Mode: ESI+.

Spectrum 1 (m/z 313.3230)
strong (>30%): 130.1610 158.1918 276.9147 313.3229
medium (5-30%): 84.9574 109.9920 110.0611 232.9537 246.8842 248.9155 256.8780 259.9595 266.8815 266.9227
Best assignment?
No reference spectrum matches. No confident formula. Elutes at 18.3 min.

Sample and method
Sample origin: Mus musculus
Acquired on: 6545 Q-TOF LC/MS
Preparation in this study: BALF extracted with chloroform-methanol-water (1:3:1); LC-MS/MS on Agilent 6545 Q-TOF, Poroshell 120 SB-C18 column (2.1 x 100 mm, 2.7 um), positive electrospray.
Study design: Bronchoalveolar lavage fluid from mice with or without induced acute respiratory distress syndrome was analysed by untargeted metabolomics. ARDS mice were treated with engineered extracellular vesicles carrying IL-10 or IL-4, and compared with sham-treated and LPS-only mice and with healthy controls.
Extract: chloroform-methanol-water (1:3:1)
Material: bronchoalveolar lavage fluid
Health: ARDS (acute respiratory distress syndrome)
Latitude and longitude as deposited: 40.00 N, 83.02 W
Treatment: IL-10 engineered extracellular vesicles
Project: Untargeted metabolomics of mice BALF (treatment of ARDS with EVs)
